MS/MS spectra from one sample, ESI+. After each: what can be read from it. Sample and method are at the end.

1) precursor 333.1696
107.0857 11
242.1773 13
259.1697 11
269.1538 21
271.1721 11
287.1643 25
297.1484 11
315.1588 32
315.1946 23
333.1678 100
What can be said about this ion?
Precursor loses H2O to 315.1588, CH2O2 to 287.1643, CH2O2 + H2O to 269.1538, C2H2O3 to 259.1697. Small ions: 107.0857 C8H11+. It comes off at 7.3 min.

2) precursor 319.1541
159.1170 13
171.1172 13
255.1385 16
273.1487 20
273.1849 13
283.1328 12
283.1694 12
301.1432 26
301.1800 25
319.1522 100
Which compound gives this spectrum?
Precursor loses H2O to 301.1432, 2 H2O to 283.1328, CH2O2 to 273.1487, CH2O2 + H2O to 255.1385. Small ions: 171.1172 C13H15+, 159.1170 C12H15+. It comes off at 7.4 min.

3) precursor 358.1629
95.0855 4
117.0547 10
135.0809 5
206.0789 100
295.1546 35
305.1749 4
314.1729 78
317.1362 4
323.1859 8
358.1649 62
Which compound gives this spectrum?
Likely formula C18H25NO5 ([M+Na]+, ion C18H25NNaO5+). Confidence 0.86. It comes off at 7.5 min.
Assigned peaks: m/z 117.0547 C5H9O3+ | m/z 135.0809 C9H11O+ | m/z 206.0789 C9H13NNaO3+ loss of C9H12O2 | m/z 295.1546 C16H23O5+ loss of C2H2NNa | m/z 305.1749 C18H25O4+ loss of NNaO | m/z 314.1729 C17H25NNaO3+ loss of CO2 | m/z 317.1362 C16H22NaO5+ loss of C2H3N | m/z 358.1649 precursor

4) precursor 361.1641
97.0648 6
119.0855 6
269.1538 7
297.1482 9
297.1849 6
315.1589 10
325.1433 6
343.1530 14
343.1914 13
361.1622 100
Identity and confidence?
Precursor loses H2O to 343.1530, 2 H2O to 325.1433, CH2O2 to 315.1589, CH2O2 + H2O to 297.1482. Small ions: 119.0855 C9H11+, 97.0648 C6H9O+. It comes off at 7.5 min.

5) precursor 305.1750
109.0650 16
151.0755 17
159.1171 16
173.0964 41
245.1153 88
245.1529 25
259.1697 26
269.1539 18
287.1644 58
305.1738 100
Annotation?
The ion is C18H25O4+. Confidence 1.00. It comes off at 7.5 min.
Assigned peaks: m/z 109.0650 C7H9O+ loss of C11H16O3 | m/z 151.0755 C9H11O2+ loss of C9H14O2 | m/z 159.1171 C12H15+ loss of C6H10O4 | m/z 173.0964 C12H13O+ loss of C6H12O3 | m/z 245.1529 C16H21O2+ loss of C2H4O2 | m/z 259.1697 C17H23O2+ loss of CH2O2 | m/z 269.1539 C18H21O2+ loss of 2 H2O | m/z 287.1644 C18H23O3+ loss of H2O | m/z 305.1738 precursor

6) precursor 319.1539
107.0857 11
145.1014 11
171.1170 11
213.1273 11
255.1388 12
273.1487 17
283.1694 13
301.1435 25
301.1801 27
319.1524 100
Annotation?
The ion is C18H23O5+. Confidence 1.00. It comes off at 7.5 min.
Assigned peaks: m/z 107.0857 C8H11+ | m/z 145.1014 C11H13+ loss of C7H10O5 | m/z 171.1170 C13H15+ loss of C5H8O5 | m/z 213.1273 C15H17O+ loss of C3H6O4 | m/z 255.1388 C17H19O2+ loss of CH2O2 + H2O | m/z 273.1487 C17H21O3+ loss of CH2O2 | m/z 301.1435 C18H21O4+ loss of H2O | m/z 319.1524 precursor

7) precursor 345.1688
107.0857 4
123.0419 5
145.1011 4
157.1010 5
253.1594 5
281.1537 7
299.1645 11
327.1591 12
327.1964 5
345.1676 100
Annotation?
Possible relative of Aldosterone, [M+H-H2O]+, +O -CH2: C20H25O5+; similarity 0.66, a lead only. Formula candidates: C20H25O5+ 0.86. Under C20H25O5+: assigned ions: 327.1591 C20H23O4+, 299.1645 C19H23O3+, 281.1537 C19H21O2+, 253.1594 C18H21O+, 157.1010 C12H13+, 145.1011 C11H13+, 107.0857 C8H11+. Precursor loses H2O to 327.1591, CH2O2 to 299.1645, CH2O2 + H2O to 281.1537. It comes off at 7.6 min.

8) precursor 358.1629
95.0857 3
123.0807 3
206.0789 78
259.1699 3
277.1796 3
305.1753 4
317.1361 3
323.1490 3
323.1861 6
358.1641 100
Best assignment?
Best ion formula, uncertain: C18H25NNaO5+. A better scan would help confirm this. Confidence 0.75. It comes off at 7.6 min.
Chance of each structure for C18H25NO5 [M+Na]+: 2-[3-(4-ethoxycarbonylanilino)-3-oxopropyl]hexanoic acid, CCCCC(CCC(=O)Nc1ccc(C(=O)OCC)cc1)C(=O)O 0.15 | none of these 0.85
Assigned peaks: m/z 206.0789 C9H13NNaO3+ loss of C9H12O2 | m/z 277.1796 C17H25O3+ loss of CNNaO2 | m/z 305.1753 C18H25O4+ loss of NNaO | m/z 358.1641 precursor

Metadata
Source given for the study: environmental samples
MS platform: Q Exactive
Run details: setting: dark incubation experiment; material: seawater dissolved organic matter extract; extract: PPL solid-phase extraction, methanol eluate
Data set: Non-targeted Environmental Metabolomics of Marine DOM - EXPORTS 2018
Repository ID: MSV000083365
